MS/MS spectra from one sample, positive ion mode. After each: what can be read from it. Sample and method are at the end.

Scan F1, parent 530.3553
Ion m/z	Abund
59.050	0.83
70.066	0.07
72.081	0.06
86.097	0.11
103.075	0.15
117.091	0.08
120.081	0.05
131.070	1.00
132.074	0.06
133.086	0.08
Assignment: Tentative composition C24H52NO11+. (p = 0.61). It comes off at 3.5 min.
Peak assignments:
- 133.086 C6H13O3+
- 131.070 C6H11O3+
- 117.091 C6H13O2+
- 103.075 C5H11O2+
- 59.050 C3H7O+

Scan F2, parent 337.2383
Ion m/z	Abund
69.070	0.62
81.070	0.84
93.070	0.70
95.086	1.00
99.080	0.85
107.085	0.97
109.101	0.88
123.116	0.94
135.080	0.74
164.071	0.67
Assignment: By mass alone: 123.116 C9H15+, 109.101 C8H13+, 107.085 C8H11+, 95.086 C7H11+, 93.070 C7H9+, 81.070 C6H9+, 69.070 C5H9+. It comes off at 3.4 min.

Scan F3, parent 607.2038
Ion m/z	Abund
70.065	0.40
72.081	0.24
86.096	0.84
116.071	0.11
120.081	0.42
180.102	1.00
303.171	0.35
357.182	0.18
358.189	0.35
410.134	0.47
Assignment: By mass alone: 116.071 C5H10NO2+, 86.096 C5H12N+, 72.081 C4H10N+, 70.065 C4H8N+. Possible markers: 86.096 (leucine or isoleucine immonium), 70.065 (proline immonium). It comes off at 3.5 min.

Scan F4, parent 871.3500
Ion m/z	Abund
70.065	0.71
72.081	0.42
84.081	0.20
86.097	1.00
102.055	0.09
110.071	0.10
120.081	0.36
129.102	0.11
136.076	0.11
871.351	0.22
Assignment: By mass alone: 136.076 C8H10NO+, 102.055 C4H8NO2+, 86.097 C5H12N+, 84.081 C5H10N+, 72.081 C4H10N+, 70.065 C4H8N+. Possible markers: 86.097 (leucine or isoleucine immonium), 84.081 (lysine or pipecolate immonium), 70.065 (proline immonium). It comes off at 3.5 min.

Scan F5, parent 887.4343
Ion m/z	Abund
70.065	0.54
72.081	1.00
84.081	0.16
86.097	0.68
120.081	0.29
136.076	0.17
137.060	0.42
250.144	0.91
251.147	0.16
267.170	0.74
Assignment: By mass alone: 136.076 C8H10NO+, 86.097 C5H12N+, 84.081 C5H10N+, 72.081 C4H10N+, 70.065 C4H8N+. Possible markers: 136.076 (tyrosine immonium), 86.097 (leucine or isoleucine immonium), 84.081 (lysine or pipecolate immonium). It comes off at 3.5 min.

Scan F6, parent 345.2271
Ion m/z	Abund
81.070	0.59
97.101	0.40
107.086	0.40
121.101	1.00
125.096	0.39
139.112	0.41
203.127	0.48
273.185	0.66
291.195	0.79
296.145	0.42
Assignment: Mass differences fit 3 H2O to 291.195. By mass alone: 121.101 C9H13+, 107.086 C8H11+, 97.101 C7H13+, 81.070 C6H9+. It comes off at 3.5 min.

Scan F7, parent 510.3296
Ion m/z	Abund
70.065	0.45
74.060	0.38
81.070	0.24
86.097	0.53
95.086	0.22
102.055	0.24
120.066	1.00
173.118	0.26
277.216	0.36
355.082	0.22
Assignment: Tentative composition C24H48NO10+. This scan alone may not settle the call. (p = 0.68). It comes off at 3.5 min.
Peak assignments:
- 277.216 C18H29O2+
- 173.118 C9H17O3+
- 95.086 C7H11+
- 81.070 C6H9+

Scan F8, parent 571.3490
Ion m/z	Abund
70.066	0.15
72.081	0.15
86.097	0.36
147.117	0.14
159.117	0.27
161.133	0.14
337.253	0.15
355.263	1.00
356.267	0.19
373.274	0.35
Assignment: By mass alone: 161.133 C12H17+, 159.117 C12H15+, 147.117 C11H15+, 86.097 C5H12N+, 72.081 C4H10N+, 70.066 C4H8N+. Possible markers: 86.097 (leucine or isoleucine immonium), 70.066 (proline immonium). It comes off at 3.5 min.

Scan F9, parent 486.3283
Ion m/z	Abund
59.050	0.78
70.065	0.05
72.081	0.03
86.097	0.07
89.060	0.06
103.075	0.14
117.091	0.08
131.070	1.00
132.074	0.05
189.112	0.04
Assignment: By mass alone: 117.091 C6H13O2+, 89.060 C4H9O2+, 86.097 C5H12N+, 59.050 C3H7O+. Formula candidates: C22H48NO10+, score 0.09. It comes off at 3.5 min.

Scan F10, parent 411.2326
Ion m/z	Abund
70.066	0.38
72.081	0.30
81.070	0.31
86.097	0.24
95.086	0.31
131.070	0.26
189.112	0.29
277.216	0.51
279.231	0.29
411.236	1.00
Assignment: By mass alone: 95.086 C7H11+, 86.097 C5H12N+, 81.070 C6H9+, 72.081 C4H10N+, 70.066 C4H8N+. Possible markers: 86.097 (leucine or isoleucine immonium), 70.066 (proline immonium). It comes off at 3.5 min.

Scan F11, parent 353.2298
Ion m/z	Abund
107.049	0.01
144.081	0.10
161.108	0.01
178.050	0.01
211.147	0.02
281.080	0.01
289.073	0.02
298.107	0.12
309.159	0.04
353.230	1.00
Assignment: Tentative composition C18H34NaO5+. It comes off at 3.5 min.

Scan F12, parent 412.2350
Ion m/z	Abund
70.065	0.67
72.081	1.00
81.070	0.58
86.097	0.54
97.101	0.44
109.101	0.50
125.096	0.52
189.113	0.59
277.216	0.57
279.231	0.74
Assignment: By mass alone: 109.101 C8H13+, 97.101 C7H13+, 86.097 C5H12N+, 81.070 C6H9+, 72.081 C4H10N+, 70.065 C4H8N+. Possible markers: 86.097 (leucine or isoleucine immonium), 70.065 (proline immonium). Formula candidates: C21H34NO7+, score 0.17. It comes off at 3.4 min.

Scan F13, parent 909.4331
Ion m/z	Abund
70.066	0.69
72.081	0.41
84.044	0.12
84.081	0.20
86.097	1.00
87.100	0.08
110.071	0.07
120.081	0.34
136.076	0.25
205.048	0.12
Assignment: By mass alone: 86.097 C5H12N+, 84.081 C5H10N+, 84.044 C4H6NO+, 72.081 C4H10N+, 70.066 C4H8N+. Possible markers: 86.097 (leucine or isoleucine immonium), 84.081 (lysine or pipecolate immonium), 70.066 (proline immonium). It comes off at 3.5 min.

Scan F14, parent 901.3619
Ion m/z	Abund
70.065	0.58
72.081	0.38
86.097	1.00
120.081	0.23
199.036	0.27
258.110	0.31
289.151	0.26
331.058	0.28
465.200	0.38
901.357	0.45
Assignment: By mass alone: 86.097 C5H12N+, 72.081 C4H10N+, 70.065 C4H8N+. Possible markers: 86.097 (leucine or isoleucine immonium), 70.065 (proline immonium). It comes off at 3.5 min.

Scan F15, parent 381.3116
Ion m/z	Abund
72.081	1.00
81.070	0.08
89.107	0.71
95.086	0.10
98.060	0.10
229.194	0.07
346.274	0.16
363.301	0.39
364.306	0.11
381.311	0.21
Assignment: Likely formula C22H40N2O3 ([M+H]+, ion C22H41N2O3+). (p = 0.82). It comes off at 3.5 min.
Ranked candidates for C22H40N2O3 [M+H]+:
- CCCCCC(O)C=CC1CCC(=O)C1CCCCC(=O)NCCCCN (in silico): 0.11
- not listed: 0.89
Peak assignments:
- 381.311 precursor
- 363.301 C22H39N2O2+ loss of H2O
- 346.274 C22H36NO2+ loss of H2O + NH3
- 98.060 C5H8NO+
- 95.086 C7H11+
- 89.107 C4H13N2+
- 81.070 C6H9+
- 72.081 C4H10N+

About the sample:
Species: Mus musculus
Acquired on: Q Exactive
Run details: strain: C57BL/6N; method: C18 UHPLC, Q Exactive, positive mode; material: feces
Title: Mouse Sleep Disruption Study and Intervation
